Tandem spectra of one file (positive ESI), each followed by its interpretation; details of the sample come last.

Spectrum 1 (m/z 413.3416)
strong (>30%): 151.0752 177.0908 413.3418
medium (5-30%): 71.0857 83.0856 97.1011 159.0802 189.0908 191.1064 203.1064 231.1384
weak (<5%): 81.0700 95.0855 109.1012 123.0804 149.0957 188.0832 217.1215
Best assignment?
Best ion formula, uncertain: C28H45O2+. Likely class: Prenol lipids. A better scan would help confirm this. Retention 439 s.
Fragment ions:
413.3418 C28H45O2+ precursor
231.1384 C15H19O2+
217.1215 C14H17O2+
203.1064 C13H15O2+
191.1064 C12H15O2+
189.0908 C12H13O2+
177.0908 C11H13O2+
159.0802 C11H11O+
151.0752 C9H11O2+
149.0957 C10H13O+
97.1011 C7H13+
95.0855 C7H11+
83.0856 C6H11+
81.0700 C6H9+
71.0857 C5H11+

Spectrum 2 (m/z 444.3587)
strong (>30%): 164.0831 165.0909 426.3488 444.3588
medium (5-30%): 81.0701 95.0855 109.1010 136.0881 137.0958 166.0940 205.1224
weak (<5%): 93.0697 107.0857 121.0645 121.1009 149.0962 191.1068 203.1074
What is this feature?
Precursor loses H2O to 426.3488. Formula candidates: C27H46N3O2+, score 0.85; C25H51NO3P+, score 0.09. The first would be C27H45N3O2 as [M+H]+. If C27H46N3O2+: assigned ions: 426.3488 C27H44N3O+, 205.1224 C13H17O2+, 203.1074 C13H15O2+, 165.0909 C10H13O2+, 137.0958 C9H13O+, 109.1010 C8H13+, 95.0855 C7H11+, 81.0701 C6H9+. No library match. Retention 444 s.

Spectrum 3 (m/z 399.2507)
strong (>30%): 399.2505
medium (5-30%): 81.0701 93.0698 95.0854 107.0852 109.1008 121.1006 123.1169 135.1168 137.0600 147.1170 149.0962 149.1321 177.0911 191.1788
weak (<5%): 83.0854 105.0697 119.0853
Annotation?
Small ions: 149.1321 C11H17+, 149.0962 C10H13O+, 147.1170 C11H15+, 137.0600 C8H9O2+, 119.0853 C9H11+, 109.1008 C8H13+, 107.0852 C8H11+, 105.0697 C8H9+, 95.0854 C7H11+, 93.0698 C7H9+, 83.0854 C6H11+, 81.0701 C6H9+. No formula scored well. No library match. Retention 447 s.

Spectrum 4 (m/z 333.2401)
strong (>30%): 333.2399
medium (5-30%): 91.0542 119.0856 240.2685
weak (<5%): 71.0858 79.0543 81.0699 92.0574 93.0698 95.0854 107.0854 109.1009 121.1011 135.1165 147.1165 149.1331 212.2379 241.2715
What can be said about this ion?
Best ion formula, uncertain: C19H34NaO3+. Another ion of the same compound would help confirm this. Retention 447 s.
Fragment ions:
333.2399 C19H34NaO3+ precursor
119.0856 C9H11+
107.0854 C8H11+
95.0854 C7H11+
93.0698 C7H9+
91.0542 C7H7+
81.0699 C6H9+
79.0543 C6H7+

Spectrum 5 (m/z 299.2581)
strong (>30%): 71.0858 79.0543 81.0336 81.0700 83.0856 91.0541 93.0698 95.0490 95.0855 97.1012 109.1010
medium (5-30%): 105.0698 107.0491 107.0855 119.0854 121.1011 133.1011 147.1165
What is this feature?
A weak lead: MG 15:0, C18H36O4, [M+H-H2O]+. Retention 448 s.
Fragment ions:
147.1165 C11H15+
119.0854 C9H11+
109.1010 C8H13+
107.0855 C8H11+
107.0491 C7H7O+
105.0698 C8H9+
97.1012 C7H13+
95.0855 C7H11+
95.0490 C6H7O+
93.0698 C7H9+
91.0541 C7H7+
83.0856 C6H11+
81.0700 C6H9+
81.0336 C5H5O+
79.0543 C6H7+
71.0858 C5H11+

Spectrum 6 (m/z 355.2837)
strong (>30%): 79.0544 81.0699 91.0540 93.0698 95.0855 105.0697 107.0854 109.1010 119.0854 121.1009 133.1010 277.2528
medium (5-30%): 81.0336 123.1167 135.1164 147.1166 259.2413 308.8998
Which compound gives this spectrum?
C21H39O4+; most likely C21H38O4 as [M+H]+. No structure assigned. Retention 451 s.
Fragment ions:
277.2528 C19H33O+
259.2413 C19H31+
147.1166 C11H15+
119.0854 C9H11+
109.1010 C8H13+
107.0854 C8H11+
105.0697 C8H9+
95.0855 C7H11+
93.0698 C7H9+
91.0540 C7H7+
81.0699 C6H9+
81.0336 C5H5O+
79.0544 C6H7+

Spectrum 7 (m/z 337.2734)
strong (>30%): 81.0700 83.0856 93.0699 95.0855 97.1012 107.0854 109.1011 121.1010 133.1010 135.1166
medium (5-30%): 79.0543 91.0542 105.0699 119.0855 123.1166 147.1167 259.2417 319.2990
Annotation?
C21H37O3+; most likely C21H38O4 as [M+H-H2O]+. No structure assigned. Retention 452 s.
Fragment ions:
259.2417 C19H31+
147.1167 C11H15+
119.0855 C9H11+
109.1011 C8H13+
107.0854 C8H11+
105.0699 C8H9+
97.1012 C7H13+
95.0855 C7H11+
93.0699 C7H9+
91.0542 C7H7+
83.0856 C6H11+
81.0700 C6H9+
79.0543 C6H7+

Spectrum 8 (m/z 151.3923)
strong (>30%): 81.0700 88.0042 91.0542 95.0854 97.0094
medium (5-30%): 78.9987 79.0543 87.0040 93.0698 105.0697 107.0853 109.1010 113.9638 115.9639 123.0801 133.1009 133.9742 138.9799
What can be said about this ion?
No formula scored well. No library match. Retention 456 s.

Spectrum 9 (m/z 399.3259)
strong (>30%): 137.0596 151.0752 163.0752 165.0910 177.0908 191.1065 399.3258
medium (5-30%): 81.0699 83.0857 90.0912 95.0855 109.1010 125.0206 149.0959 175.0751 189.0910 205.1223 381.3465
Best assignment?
C27H43O2+; most likely C27H42O2 as [M+H]+. No structure assigned. Likely class: Prenol lipids. Retention 462 s.
Chance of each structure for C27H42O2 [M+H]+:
CC(C)=CCCC(C)=CCCC(C)CCCC1(C)CCc2cc(O)cc(C)c2O1, p=30%
none of these, p=70%
Fragment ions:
399.3258 C27H43O2+ precursor
205.1223 C13H17O2+
191.1065 C12H15O2+
189.0910 C12H13O2+
177.0908 C11H13O2+
175.0751 C11H11O2+
165.0910 C10H13O2+
163.0752 C10H11O2+
151.0752 C9H11O2+
149.0959 C10H13O+
137.0596 C8H9O2+
109.1010 C8H13+
95.0855 C7H11+
83.0857 C6H11+
81.0699 C6H9+

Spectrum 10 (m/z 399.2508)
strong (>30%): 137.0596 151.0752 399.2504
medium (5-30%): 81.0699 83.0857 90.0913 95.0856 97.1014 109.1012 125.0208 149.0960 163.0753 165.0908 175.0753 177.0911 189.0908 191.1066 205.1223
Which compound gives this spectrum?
[M+H]+ of C18H39O7P; best candidate, uncertain: Tri(butoxyethyl)phosphate, CCCCOCCOP(=O)(OCCOCCCC)OCCOCCCC. A better scan would help confirm this. Retention 462 s.
Chance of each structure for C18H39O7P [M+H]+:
Tri(butoxyethyl)phosphate, CCCCOCCOP(=O)(OCCOCCCC)OCCOCCCC, p=64%
none of these, p=36%
Fragment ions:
399.2504 C18H40O7P+ precursor
205.1223 C13H17O2+
191.1066 C12H15O2+
189.0908 C12H13O2+
177.0911 C11H13O2+
175.0753 C11H11O2+
165.0908 C10H13O2+
163.0753 C10H11O2+
151.0752 C9H11O2+
149.0960 C10H13O+
137.0596 C8H9O2+
109.1012 C8H13+
97.1014 C7H13+
95.0856 C7H11+
83.0857 C6H11+
81.0699 C6H9+

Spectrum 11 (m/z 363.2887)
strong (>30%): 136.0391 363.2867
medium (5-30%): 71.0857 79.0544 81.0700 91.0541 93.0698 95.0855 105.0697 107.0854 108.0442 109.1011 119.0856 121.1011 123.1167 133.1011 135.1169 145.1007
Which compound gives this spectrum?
Small ions: 145.1007 C11H13+, 119.0856 C9H11+, 109.1011 C8H13+, 108.0442 C6H6NO+, 107.0854 C8H11+, 105.0697 C8H9+, 95.0855 C7H11+, 93.0698 C7H9+, 91.0541 C7H7+, 81.0700 C6H9+, 79.0544 C6H7+, 71.0857 C5H11+. Commonly read as 91.0541 (benzyl or tropylium), though other structures fit. No formula scored well. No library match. Retention 464 s.

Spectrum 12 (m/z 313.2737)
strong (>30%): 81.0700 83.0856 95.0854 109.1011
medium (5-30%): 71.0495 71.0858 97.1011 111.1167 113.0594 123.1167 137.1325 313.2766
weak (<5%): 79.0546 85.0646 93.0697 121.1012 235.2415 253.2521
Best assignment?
Likely the lipid MG 16:0 (C19H38O4, [M+H-H2O]+). Retention 473 s.
Fragment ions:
313.2766 C19H37O3+ precursor
253.2521 C17H33O+
137.1325 C10H17+
113.0594 C6H9O2+
111.1167 C8H15+
109.1011 C8H13+
97.1011 C7H13+
95.0854 C7H11+
83.0856 C6H11+
81.0700 C6H9+
79.0546 C6H7+
71.0858 C5H11+
71.0495 C4H7O+

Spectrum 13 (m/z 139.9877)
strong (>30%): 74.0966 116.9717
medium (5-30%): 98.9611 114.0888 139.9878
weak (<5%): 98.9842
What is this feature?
Likely inorganic or metal-containing ion. Retention 473 s.

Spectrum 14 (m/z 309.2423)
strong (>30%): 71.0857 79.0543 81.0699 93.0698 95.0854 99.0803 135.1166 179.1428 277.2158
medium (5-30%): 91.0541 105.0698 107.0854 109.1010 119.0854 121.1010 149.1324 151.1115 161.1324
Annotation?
A weak lead: FA 18:3;O methyl ester, C19H32O3, [M+H]+. Retention 474 s.
Fragment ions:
277.2158 C18H29O2+
179.1428 C12H19O+
161.1324 C12H17+
151.1115 C10H15O+
149.1324 C11H17+
119.0854 C9H11+
109.1010 C8H13+
107.0854 C8H11+
105.0698 C8H9+
99.0803 C6H11O+
95.0854 C7H11+
93.0698 C7H9+
91.0541 C7H7+
81.0699 C6H9+
79.0543 C6H7+
71.0857 C5H11+

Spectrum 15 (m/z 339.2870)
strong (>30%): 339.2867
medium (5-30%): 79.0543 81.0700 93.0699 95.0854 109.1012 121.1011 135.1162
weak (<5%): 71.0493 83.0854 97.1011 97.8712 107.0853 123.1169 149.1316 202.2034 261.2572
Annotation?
Small ions: 109.1012 C8H13+, 107.0853 C8H11+, 97.1011 C7H13+, 95.0854 C7H11+, 93.0699 C7H9+, 83.0854 C6H11+, 81.0700 C6H9+, 79.0543 C6H7+. Formula candidates: C19H40NaO3+, score 0.21. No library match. Retention 477 s.

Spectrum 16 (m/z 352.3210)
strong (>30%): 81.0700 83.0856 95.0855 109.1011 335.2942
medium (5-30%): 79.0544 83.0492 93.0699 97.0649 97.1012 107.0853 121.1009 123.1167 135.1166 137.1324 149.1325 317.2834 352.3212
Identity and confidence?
C22H42NO2+; most likely C22H38O2 as [M+NH4]+. No structure assigned. Retention 486 s.
Fragment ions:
352.3212 C22H42NO2+ precursor
335.2942 C22H39O2+
317.2834 C22H37O+
149.1325 C11H17+
137.1324 C10H17+
109.1011 C8H13+
107.0853 C8H11+
97.1012 C7H13+
97.0649 C6H9O+
95.0855 C7H11+
93.0699 C7H9+
83.0856 C6H11+
83.0492 C5H7O+
81.0700 C6H9+
79.0544 C6H7+

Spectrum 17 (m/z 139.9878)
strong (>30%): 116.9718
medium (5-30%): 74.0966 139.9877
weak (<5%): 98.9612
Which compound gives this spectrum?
Likely inorganic or metal-containing ion. Retention 489 s.

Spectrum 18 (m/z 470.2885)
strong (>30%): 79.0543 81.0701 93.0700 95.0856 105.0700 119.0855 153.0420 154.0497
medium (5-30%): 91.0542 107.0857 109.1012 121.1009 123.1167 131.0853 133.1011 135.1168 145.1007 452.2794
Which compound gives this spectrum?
Best ion formula, uncertain: C28H40NO5+. Retention 494 s.
Fragment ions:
452.2794 C28H38NO4+
154.0497 C7H8NO3+
153.0420 C7H7NO3+•
145.1007 C11H13+
131.0853 C10H11+
119.0855 C9H11+
109.1012 C8H13+
107.0857 C8H11+
105.0700 C8H9+
95.0856 C7H11+
93.0700 C7H9+
91.0542 C7H7+
81.0701 C6H9+
79.0543 C6H7+

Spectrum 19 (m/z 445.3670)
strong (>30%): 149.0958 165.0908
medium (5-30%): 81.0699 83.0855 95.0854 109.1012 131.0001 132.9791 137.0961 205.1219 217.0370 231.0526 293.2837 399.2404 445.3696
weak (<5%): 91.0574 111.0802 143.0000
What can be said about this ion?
C29H49O3+; most likely C29H48O3 as [M+H]+. No structure assigned. Likely class: Prenol lipids. Retention 498 s.
Fragment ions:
445.3696 C29H49O3+ precursor
293.2837 C20H37O+
205.1219 C13H17O2+
165.0908 C10H13O2+
149.0958 C10H13O+
137.0961 C9H13O+
111.0802 C7H11O+
109.1012 C8H13+
95.0854 C7H11+
83.0855 C6H11+
81.0699 C6H9+

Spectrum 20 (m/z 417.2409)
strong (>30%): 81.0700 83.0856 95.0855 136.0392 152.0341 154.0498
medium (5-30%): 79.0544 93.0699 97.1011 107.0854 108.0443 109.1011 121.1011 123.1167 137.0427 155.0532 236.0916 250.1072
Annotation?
Small ions: 154.0498 C7H8NO3+, 109.1011 C8H13+, 108.0443 C6H6NO+, 107.0854 C8H11+, 97.1011 C7H13+, 95.0855 C7H11+, 93.0699 C7H9+, 83.0856 C6H11+, 81.0700 C6H9+, 79.0544 C6H7+. Formula candidates: C20H37N2O5S+, score 0.08. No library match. Retention 513 s.

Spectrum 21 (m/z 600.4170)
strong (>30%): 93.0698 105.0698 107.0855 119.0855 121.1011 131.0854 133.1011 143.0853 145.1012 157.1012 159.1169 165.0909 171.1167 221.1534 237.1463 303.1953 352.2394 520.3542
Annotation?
Small ions: 171.1167 C13H15+, 165.0909 C10H13O2+, 159.1169 C12H15+, 157.1012 C12H13+, 145.1012 C11H13+, 143.0853 C11H11+, 131.0854 C10H11+, 119.0855 C9H11+, 107.0855 C8H11+, 105.0698 C8H9+, 93.0698 C7H9+. Formula candidates: C36H59NO4P+, score 0.24. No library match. Retention 517 s.

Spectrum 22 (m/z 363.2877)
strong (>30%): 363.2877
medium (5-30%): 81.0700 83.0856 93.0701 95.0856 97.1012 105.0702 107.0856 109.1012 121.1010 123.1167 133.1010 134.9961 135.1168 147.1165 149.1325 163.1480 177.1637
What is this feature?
Best ion formula, uncertain: C21H40NaO3+. Another ion of the same compound would help confirm this. Retention 523 s.
Fragment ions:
363.2877 C21H40NaO3+ precursor
177.1637 C13H21+
163.1480 C12H19+
149.1325 C11H17+
147.1165 C11H15+
109.1012 C8H13+
107.0856 C8H11+
105.0702 C8H9+
97.1012 C7H13+
95.0856 C7H11+
93.0701 C7H9+
83.0856 C6H11+
81.0700 C6H9+

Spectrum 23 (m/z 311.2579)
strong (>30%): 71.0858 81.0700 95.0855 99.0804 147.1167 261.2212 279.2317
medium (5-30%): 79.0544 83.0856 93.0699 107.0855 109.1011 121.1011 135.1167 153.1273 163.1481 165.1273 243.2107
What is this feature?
A weak lead: FA 18:2;O methyl ester, C19H34O3, [M+H]+. Retention 527 s.
Fragment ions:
279.2317 C18H31O2+
261.2212 C18H29O+
243.2107 C18H27+
165.1273 C11H17O+
163.1481 C12H19+
153.1273 C10H17O+
147.1167 C11H15+
109.1011 C8H13+
107.0855 C8H11+
99.0804 C6H11O+
95.0855 C7H11+
93.0699 C7H9+
83.0856 C6H11+
81.0700 C6H9+
79.0544 C6H7+
71.0858 C5H11+

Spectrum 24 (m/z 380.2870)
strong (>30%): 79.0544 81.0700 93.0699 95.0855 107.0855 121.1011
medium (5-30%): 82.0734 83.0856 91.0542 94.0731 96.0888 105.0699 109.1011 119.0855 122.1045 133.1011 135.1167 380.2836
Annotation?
Small ions: 119.0855 C9H11+, 109.1011 C8H13+, 107.0855 C8H11+, 105.0699 C8H9+, 95.0855 C7H11+, 93.0699 C7H9+, 91.0542 C7H7+, 83.0856 C6H11+, 81.0700 C6H9+, 79.0544 C6H7+. Commonly read as 91.0542 (benzyl or tropylium), though other structures fit. No formula scored well. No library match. Retention 530 s.

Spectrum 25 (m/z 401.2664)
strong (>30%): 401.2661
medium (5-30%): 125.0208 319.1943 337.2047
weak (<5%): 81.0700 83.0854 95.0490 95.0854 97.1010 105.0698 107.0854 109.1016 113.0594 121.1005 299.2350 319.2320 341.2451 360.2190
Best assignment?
Ion formula C23H38NaO4+; adduct and structure open. Another ion of the same compound would help confirm this. Retention 531 s.

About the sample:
Listed for the study as a whole: Homo sapiens, Solanum lycopersicum
MS platform: Q Exactive
Sample: extract: 70/30 methanol/water, SPE; group: mixture percent fecal 1_fecal 2_tomato_serum: 75_0_0_25; method: C18-RTshift chromatography, positive mode, Q Exactive; material: mixture of extracts
Data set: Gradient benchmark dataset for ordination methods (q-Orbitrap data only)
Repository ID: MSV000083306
